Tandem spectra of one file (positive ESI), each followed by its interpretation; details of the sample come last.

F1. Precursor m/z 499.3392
add_peak(81.070, 2)
add_peak(83.086, 2)
add_peak(87.045, 2)
add_peak(89.060, 100) [C4H9O2+]
add_peak(95.086, 2)
add_peak(98.985, 43) [H4O4P+]
add_peak(113.133, 4) [C8H17+]
add_peak(125.000, 17) [C2H6O4P+]
add_peak(133.086, 56)
add_peak(143.010, 18) [C2H8O5P+]
add_peak(169.026, 10) [C4H10O5P+]
add_peak(187.036, 30) [C4H12O6P+]
add_peak(213.053, 3)
add_peak(231.063, 26) [C6H16O7P+]
add_peak(231.085, 2)
add_peak(255.135, 3)
add_peak(275.089, 32) [C8H20O8P+]
add_peak(387.215, 26) [C16H36O8P+]
Interpretation: Tentatively bis[2-(2-octoxyethoxy)ethyl] hydrogen phosphate, CCCCCCCCOCCOCCOP(=O)(O)OCCOCCOCCCCCCCC or a related isomer (C24H51O8P, [M+H]+). Likely class: Organic phosphoric acids and derivatives. RT 11.3 min.
Ranked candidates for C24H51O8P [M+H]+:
0.19 bis[2-(2-octoxyethoxy)ethyl] hydrogen phosphate, CCCCCCCCOCCOCCOP(=O)(O)OCCOCCOCCCCCCCC
0.05 CCCCCCCCCCCCCCCCOCCOCCOCCOCCOP(=O)(O)O
0.04 bis[2-[2-(2-ethylhexoxy)ethoxy]ethyl] hydrogen phosphate, CCCCC(CC)COCCOCCOP(=O)(O)OCCOCCOCC(CC)CCCC
0.72 not listed

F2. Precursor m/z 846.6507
add_peak(91.058, 11)
add_peak(97.102, 8) [C7H13+]
add_peak(99.081, 4) [C6H11O+]
add_peak(101.097, 11) [C6H13O+]
add_peak(115.076, 6) [C6H11O2+]
add_peak(115.112, 46) [C7H15O+]
add_peak(117.091, 39) [C6H13O2+]
add_peak(142.016, 4)
add_peak(167.056, 4)
add_peak(173.154, 100) [C10H21O2+]
add_peak(175.133, 8) [C9H19O3+]
add_peak(231.197, 7) [C13H27O3+]
add_peak(373.453, 4)
add_peak(447.346, 7)
add_peak(547.469, 5)
add_peak(621.807, 4)
add_peak(737.825, 5)
Interpretation: Ion C43H92NO14+, likely [M+NH4]+ of C43H88O14; structure open. Likely class: Organooxygen compounds. RT 11.4 min.
Ranked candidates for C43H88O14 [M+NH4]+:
0.17 CCCCOCC(C)OCC(C)OCC(C)OCC(C)OCC(C)OCC(C)OCC(C)OCC(C)OCC(C)OCC(C)OCC(C)OCC(C)OCC(C)O (in silico)
0.09 CCCCOC(C)COC(C)COC(C)COC(C)COC(C)COC(C)COC(C)COC(C)COC(C)COC(C)COC(C)COC(C)COC(C)CO
0.74 not listed

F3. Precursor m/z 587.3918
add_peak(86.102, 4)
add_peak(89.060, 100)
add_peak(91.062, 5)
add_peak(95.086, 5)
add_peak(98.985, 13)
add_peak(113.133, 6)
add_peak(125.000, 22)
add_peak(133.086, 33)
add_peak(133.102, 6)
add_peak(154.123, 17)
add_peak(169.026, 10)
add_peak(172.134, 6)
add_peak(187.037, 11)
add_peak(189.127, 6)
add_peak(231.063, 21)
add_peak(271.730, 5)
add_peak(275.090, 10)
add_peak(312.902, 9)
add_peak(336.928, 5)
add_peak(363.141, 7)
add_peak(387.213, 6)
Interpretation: Small ions: 172.134 C9H18NO2+, 154.123 C9H16NO+, 113.133 C8H17+, 95.086 C7H11+, 89.060 C4H9O2+. RT 11.5 min.

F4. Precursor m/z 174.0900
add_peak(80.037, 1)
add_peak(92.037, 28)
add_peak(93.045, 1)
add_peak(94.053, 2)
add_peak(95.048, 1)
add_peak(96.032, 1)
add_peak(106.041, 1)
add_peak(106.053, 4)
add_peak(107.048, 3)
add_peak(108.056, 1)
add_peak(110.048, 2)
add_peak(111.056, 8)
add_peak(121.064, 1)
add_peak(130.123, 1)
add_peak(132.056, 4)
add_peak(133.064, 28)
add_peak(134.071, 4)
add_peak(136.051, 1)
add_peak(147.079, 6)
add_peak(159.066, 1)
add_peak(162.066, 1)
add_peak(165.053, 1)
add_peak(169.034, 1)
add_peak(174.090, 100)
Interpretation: Mass differences fit HCN to 147.079. Small ions: 134.071 C7H8N3+, 132.056 C7H6N3+. RT 11.3 min.

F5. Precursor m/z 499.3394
add_peak(83.086, 2)
add_peak(87.045, 3)
add_peak(89.060, 100) [C4H9O2+]
add_peak(95.086, 3)
add_peak(97.102, 2)
add_peak(98.985, 45) [H4O4P+]
add_peak(113.133, 6) [C8H17+]
add_peak(117.091, 3)
add_peak(125.000, 17) [C2H6O4P+]
add_peak(133.086, 47)
add_peak(143.010, 17) [C2H8O5P+]
add_peak(151.097, 2)
add_peak(169.026, 10) [C4H10O5P+]
add_peak(187.037, 31) [C4H12O6P+]
add_peak(213.053, 3)
add_peak(231.063, 31) [C6H16O7P+]
add_peak(275.089, 36) [C8H20O8P+]
add_peak(275.118, 2)
add_peak(387.214, 28)
Interpretation: Tentatively bis[2-(2-octoxyethoxy)ethyl] hydrogen phosphate, CCCCCCCCOCCOCCOP(=O)(O)OCCOCCOCCCCCCCC or a related isomer (C24H51O8P, [M+H]+). Likely class: Organic phosphoric acids and derivatives. RT 11.4 min.
Ranked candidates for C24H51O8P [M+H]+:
0.19 bis[2-(2-octoxyethoxy)ethyl] hydrogen phosphate, CCCCCCCCOCCOCCOP(=O)(O)OCCOCCOCCCCCCCC
0.05 CCCCCCCCCCCCCCCCOCCOCCOCCOCCOP(=O)(O)O
0.04 bis[2-[2-(2-ethylhexoxy)ethoxy]ethyl] hydrogen phosphate, CCCCC(CC)COCCOCCOP(=O)(O)OCCOCCOCC(CC)CCCC
0.72 not listed

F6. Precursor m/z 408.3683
add_peak(81.071, 4)
add_peak(83.086, 4) [C6H11+]
add_peak(85.102, 16) [C6H13+]
add_peak(89.060, 100)
add_peak(97.102, 5) [C7H13+]
add_peak(99.118, 2)
add_peak(107.071, 4) [C4H11O3+]
add_peak(107.086, 2)
add_peak(109.101, 3)
add_peak(126.092, 5)
add_peak(133.086, 42)
add_peak(144.102, 2)
add_peak(151.097, 6) [C6H15O4+]
add_peak(177.112, 9)
add_peak(195.123, 35) [C8H19O5+]
add_peak(229.158, 4)
add_peak(285.273, 4)
add_peak(312.907, 3)
add_peak(391.343, 35) [C22H47O5+ (NH3 lost)]
add_peak(408.363, 6)
Interpretation: Tentatively 2-[2-[2-(2-tetradecoxyethoxy)ethoxy]ethoxy]ethanol, CCCCCCCCCCCCCCOCCOCCOCCOCCO or a related isomer (C22H46O5, [M+NH4]+). Likely class: Organooxygen compounds. RT 11.3 min.
Ranked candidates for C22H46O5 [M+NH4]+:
0.68 2-[2-[2-(2-tetradecoxyethoxy)ethoxy]ethoxy]ethanol, CCCCCCCCCCCCCCOCCOCCOCCOCCO
0.32 not listed

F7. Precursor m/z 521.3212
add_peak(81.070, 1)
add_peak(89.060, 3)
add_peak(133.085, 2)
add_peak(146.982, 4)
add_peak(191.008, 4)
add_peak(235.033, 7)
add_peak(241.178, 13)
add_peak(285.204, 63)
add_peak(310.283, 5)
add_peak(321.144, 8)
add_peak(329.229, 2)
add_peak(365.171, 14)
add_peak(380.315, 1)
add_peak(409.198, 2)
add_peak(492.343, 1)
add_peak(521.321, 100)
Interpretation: Ion formula C24H51NaO8P+; adduct and structure open. RT 11.3 min.

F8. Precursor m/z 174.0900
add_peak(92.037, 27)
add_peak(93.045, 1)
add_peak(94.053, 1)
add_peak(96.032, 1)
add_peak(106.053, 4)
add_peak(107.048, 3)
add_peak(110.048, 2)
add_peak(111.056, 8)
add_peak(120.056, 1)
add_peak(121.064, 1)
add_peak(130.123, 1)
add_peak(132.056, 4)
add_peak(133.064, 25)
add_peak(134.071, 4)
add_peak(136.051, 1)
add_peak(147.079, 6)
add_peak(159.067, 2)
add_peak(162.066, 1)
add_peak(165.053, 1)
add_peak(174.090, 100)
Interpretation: Mass differences fit HCN to 147.079. Small ions: 159.067 C8H7N4+, 134.071 C7H8N3+, 132.056 C7H6N3+. RT 11.4 min.

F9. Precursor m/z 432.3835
add_peak(81.071, 9) [C6H9+]
add_peak(83.086, 5) [C6H11+]
add_peak(85.065, 7) [C5H9O+]
add_peak(89.060, 27)
add_peak(91.055, 8) [C7H7+]
add_peak(93.070, 100) [C7H9+]
add_peak(95.086, 6) [C7H11+]
add_peak(97.102, 7) [C7H13+]
add_peak(98.097, 3)
add_peak(105.071, 9) [C8H9+]
add_peak(107.086, 11) [C8H11+]
add_peak(109.101, 8) [C8H13+]
add_peak(110.097, 20) [C7H12N+]
add_peak(121.101, 5) [C9H13+]
add_peak(125.096, 5) [C8H13O+]
add_peak(133.086, 19)
add_peak(133.101, 87)
add_peak(135.117, 4)
add_peak(149.133, 3)
add_peak(150.128, 18) [C10H16N+]
add_peak(151.112, 55) [C10H15O+]
add_peak(152.107, 4) [C9H14NO+]
add_peak(168.138, 46) [C10H18NO+]
add_peak(177.112, 4)
add_peak(247.243, 5) [C18H31+]
add_peak(265.253, 5) [C18H33O+]
add_peak(282.279, 18)
add_peak(432.389, 16) [precursor]
Interpretation: Ion C28H50NO2+, likely [M+H]+ of C28H49NO2; structure open. RT 11.3 min.

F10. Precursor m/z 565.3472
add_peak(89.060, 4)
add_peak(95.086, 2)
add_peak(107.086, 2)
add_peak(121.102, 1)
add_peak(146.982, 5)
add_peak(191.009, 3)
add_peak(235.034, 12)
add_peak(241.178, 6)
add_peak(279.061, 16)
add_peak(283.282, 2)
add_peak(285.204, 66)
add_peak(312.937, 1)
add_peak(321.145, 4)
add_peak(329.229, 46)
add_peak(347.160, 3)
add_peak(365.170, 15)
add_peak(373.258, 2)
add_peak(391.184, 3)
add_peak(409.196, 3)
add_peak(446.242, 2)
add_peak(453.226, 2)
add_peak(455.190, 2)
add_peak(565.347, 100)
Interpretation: Ion C26H55NaO9P+, likely [M+Na]+ of C26H55O9P; structure open. RT 11.2 min.

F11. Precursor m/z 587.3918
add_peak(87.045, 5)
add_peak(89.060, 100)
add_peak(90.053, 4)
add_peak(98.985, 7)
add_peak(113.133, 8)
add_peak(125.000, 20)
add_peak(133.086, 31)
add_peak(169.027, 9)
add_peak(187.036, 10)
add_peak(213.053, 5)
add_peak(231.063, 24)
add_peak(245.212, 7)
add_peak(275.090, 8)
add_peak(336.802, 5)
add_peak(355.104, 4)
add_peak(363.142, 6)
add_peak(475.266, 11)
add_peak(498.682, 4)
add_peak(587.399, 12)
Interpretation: Candidate ion formulas, none certain: C28H60O10P+, score 0.52; C33H56NaO7+, score 0.48. Top candidate: [M+H]+ of C28H59O10P. If C28H60O10P+: assigned ions: 363.142 C12H28O10P+, 275.090 C8H20O8P+, 245.212 C14H29O3+, 231.063 C6H16O7P+, 213.053 C6H14O6P+, 187.036 C4H12O6P+, 169.027 C4H10O5P+, 125.000 C2H6O4P+, 113.133 C8H17+, 98.985 H4O4P+, 89.060 C4H9O2+, 87.045 C4H7O2+. RT 11.3 min.

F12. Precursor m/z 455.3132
add_peak(81.071, 3)
add_peak(89.060, 60) [C4H9O2+]
add_peak(91.954, 4)
add_peak(95.086, 3)
add_peak(97.102, 4)
add_peak(98.985, 100) [H4O4P+]
add_peak(109.101, 3)
add_peak(125.000, 11) [C2H6O4P+]
add_peak(133.086, 11)
add_peak(143.011, 74) [C2H8O5P+]
add_peak(157.123, 3)
add_peak(169.026, 4) [C4H10O5P+]
add_peak(187.037, 42) [C4H12O6P+]
add_peak(215.186, 2)
add_peak(231.063, 64) [C6H16O7P+]
add_peak(255.134, 2)
add_peak(343.188, 25) [C14H32O7P+]
add_peak(343.227, 3)
add_peak(400.927, 2)
add_peak(451.873, 2)
add_peak(455.316, 6) [precursor]
Interpretation: Tentative composition C22H48O7P+. RT 11.5 min.

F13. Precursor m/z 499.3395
add_peak(75.075, 2)
add_peak(89.060, 100) [C4H9O2+]
add_peak(93.070, 3)
add_peak(98.985, 48) [H4O4P+]
add_peak(125.000, 17) [C2H6O4P+]
add_peak(126.110, 3)
add_peak(133.086, 45)
add_peak(143.011, 14) [C2H8O5P+]
add_peak(169.026, 13) [C4H10O5P+]
add_peak(187.037, 32) [C4H12O6P+]
add_peak(213.052, 4)
add_peak(231.063, 16) [C6H16O7P+]
add_peak(275.089, 29) [C8H20O8P+]
add_peak(387.214, 22)
add_peak(447.351, 3)
add_peak(499.345, 7) [precursor]
Interpretation: Tentatively bis[2-(2-octoxyethoxy)ethyl] hydrogen phosphate, CCCCCCCCOCCOCCOP(=O)(O)OCCOCCOCCCCCCCC or a related isomer (C24H51O8P, [M+H]+). Likely class: Organic phosphoric acids and derivatives. RT 11.5 min.
Ranked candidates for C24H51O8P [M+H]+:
0.19 bis[2-(2-octoxyethoxy)ethyl] hydrogen phosphate, CCCCCCCCOCCOCCOP(=O)(O)OCCOCCOCCCCCCCC
0.05 CCCCCCCCCCCCCCCCOCCOCCOCCOCCOP(=O)(O)O
0.04 bis[2-[2-(2-ethylhexoxy)ethoxy]ethyl] hydrogen phosphate, CCCCC(CC)COCCOCCOP(=O)(O)OCCOCCOCC(CC)CCCC
0.72 not listed

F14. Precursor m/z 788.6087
add_peak(86.097, 2)
add_peak(91.058, 9)
add_peak(97.102, 5) [C7H13+]
add_peak(101.096, 5) [C6H13O+]
add_peak(115.076, 6) [C6H11O2+]
add_peak(115.112, 45) [C7H15O+]
add_peak(117.091, 44) [C6H13O2+]
add_peak(125.001, 2)
add_peak(149.045, 5) [C5H9O5+]
add_peak(167.056, 8) [C5H11O6+]
add_peak(173.154, 100) [C10H21O2+]
add_peak(175.133, 7) [C9H19O3+]
add_peak(184.073, 12) [C9H12O4+•]
add_peak(231.197, 7) [C13H27O3+]
add_peak(233.174, 6)
add_peak(239.095, 4)
add_peak(328.370, 3)
add_peak(445.928, 2)
add_peak(447.349, 3)
add_peak(494.408, 3)
add_peak(662.288, 3)
Interpretation: Ion C40H86NO13+, likely [M+NH4]+ of C40H82O13; structure open. Likely class: Organooxygen compounds. RT 11.2 min.
Ranked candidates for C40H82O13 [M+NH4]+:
0.49 CCCCOCC(C)OCC(C)OCC(C)OCC(C)OCC(C)OCC(C)OCC(C)OCC(C)OCC(C)OCC(C)OCC(C)OCC(C)O
0.15 CCCCOC(C)COC(C)COC(C)COC(C)COC(C)COC(C)COC(C)COC(C)COC(C)COC(C)COC(C)COC(C)CO
0.36 not listed

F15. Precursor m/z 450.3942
add_peak(81.071, 9) [C6H9+]
add_peak(83.086, 10) [C6H11+]
add_peak(85.065, 5) [C5H9O+]
add_peak(91.055, 5) [C7H7+]
add_peak(93.070, 31) [C7H9+]
add_peak(95.050, 6) [C6H7O+]
add_peak(95.086, 10) [C7H11+]
add_peak(97.102, 9) [C7H13+]
add_peak(105.070, 5) [C8H9+]
add_peak(107.086, 100) [C8H11+]
add_peak(109.102, 14) [C8H13+]
add_peak(111.117, 4) [C8H15+]
add_peak(121.101, 6) [C9H13+]
add_peak(123.117, 12) [C9H15+]
add_peak(133.101, 27)
add_peak(135.117, 7) [C10H15+]
add_peak(149.133, 7) [C11H17+]
add_peak(150.128, 10) [C10H16N+]
add_peak(151.076, 5) [C9H11O2+]
add_peak(151.112, 54) [C10H15O+]
add_peak(163.148, 4) [C12H19+]
add_peak(168.138, 71) [C10H18NO+]
add_peak(169.122, 11) [C10H17O2+]
add_peak(186.149, 32) [C10H20NO2+]
add_peak(247.242, 13) [C18H31+]
add_peak(265.252, 14)
add_peak(282.279, 64)
add_peak(432.384, 31) [C28H50NO2+ (H2O lost)]
Interpretation: Tentative composition C28H52NO3+. RT 11.2 min.

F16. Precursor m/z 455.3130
add_peak(81.070, 4)
add_peak(83.086, 3)
add_peak(89.060, 67) [C4H9O2+]
add_peak(95.086, 5) [C7H11+]
add_peak(97.102, 4)
add_peak(98.985, 100) [H4O4P+]
add_peak(109.102, 3)
add_peak(111.117, 2)
add_peak(121.101, 2)
add_peak(125.000, 12) [C2H6O4P+]
add_peak(133.086, 14)
add_peak(133.102, 2)
add_peak(139.112, 3)
add_peak(143.010, 85) [C2H8O5P+]
add_peak(151.112, 2)
add_peak(157.123, 5) [C9H17O2+]
add_peak(169.026, 4) [C4H10O5P+]
add_peak(187.037, 35) [C4H12O6P+]
add_peak(213.052, 3)
add_peak(231.063, 61) [C6H16O7P+]
add_peak(255.136, 3)
add_peak(343.188, 27) [C14H32O7P+]
Interpretation: Tentative composition C22H48O7P+. RT 11.4 min.

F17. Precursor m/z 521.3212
add_peak(89.060, 2)
add_peak(146.982, 5) [C2H5NaO4P+]
add_peak(191.008, 4) [C4H9NaO5P+]
add_peak(235.034, 9) [C6H13NaO6P+]
add_peak(241.177, 8) [C12H26NaO3+]
add_peak(285.204, 64) [C14H30NaO4+]
add_peak(321.145, 7) [C12H27NaO6P+]
add_peak(329.231, 4) [C16H34NaO5+]
add_peak(347.159, 2)
add_peak(365.170, 12) [C14H31NaO7P+]
add_peak(409.196, 3)
add_peak(521.322, 100) [precursor]
Interpretation: Tentatively bis[2-[2-(2-ethylhexoxy)ethoxy]ethyl] hydrogen phosphate, CCCCC(CC)COCCOCCOP(=O)(O)OCCOCCOCC(CC)CCCC or a related isomer (C24H51O8P, [M+Na]+). Likely class: Organic phosphoric acids and derivatives. RT 11.3 min.

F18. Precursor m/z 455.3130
add_peak(83.086, 2)
add_peak(89.060, 71) [C4H9O2+]
add_peak(95.086, 2)
add_peak(98.985, 100) [H4O4P+]
add_peak(109.101, 3)
add_peak(113.133, 3)
add_peak(121.102, 2)
add_peak(125.000, 12) [C2H6O4P+]
add_peak(133.086, 15)
add_peak(143.011, 79) [C2H8O5P+]
add_peak(169.026, 5) [C4H10O5P+]
add_peak(187.037, 37) [C4H12O6P+]
add_peak(195.137, 2)
add_peak(231.063, 79) [C6H16O7P+]
add_peak(255.136, 4)
add_peak(299.162, 3)
add_peak(343.188, 26)
Interpretation: Tentative composition C22H48O7P+. RT 11.3 min.

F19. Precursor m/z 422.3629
add_peak(81.070, 14) [C6H9+]
add_peak(83.086, 5) [C6H11+]
add_peak(85.102, 13) [C6H13+]
add_peak(89.060, 54)
add_peak(93.071, 7) [C7H9+]
add_peak(95.086, 57) [C7H11+]
add_peak(97.065, 12) [C6H9O+]
add_peak(97.102, 9) [C7H13+]
add_peak(111.081, 8) [C7H11O+]
add_peak(111.117, 4)
add_peak(112.076, 11) [C6H10NO+]
add_peak(121.101, 5) [C9H13+]
add_peak(123.081, 24) [C8H11O+]
add_peak(130.086, 8) [C6H12NO2+]
add_peak(133.086, 25)
add_peak(140.107, 42) [C8H14NO+]
add_peak(141.091, 100) [C8H13O2+]
add_peak(151.096, 4)
add_peak(154.122, 5) [C9H16NO+]
add_peak(158.118, 29) [C8H16NO2+]
add_peak(177.113, 5)
add_peak(186.149, 6) [C10H20NO2+]
add_peak(195.123, 26)
add_peak(247.242, 5) [C18H31+]
add_peak(265.253, 8) [C18H33O+]
add_peak(282.279, 18)
add_peak(352.322, 5) [C22H42NO2+ (C4H6O lost)]
add_peak(405.357, 12)
Interpretation: Ion C26H48NO3+, likely [M+H]+ of C26H47NO3; structure open. RT 11.4 min.

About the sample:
Source given for the study: environmental samples
Instrument: Q Exactive
Preparation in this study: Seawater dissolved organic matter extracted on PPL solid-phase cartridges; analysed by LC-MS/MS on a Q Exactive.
This injection: setting: coastal survey (MBHUI); material: seawater dissolved organic matter (PPL extract); extract: PPL solid phase extraction
Study: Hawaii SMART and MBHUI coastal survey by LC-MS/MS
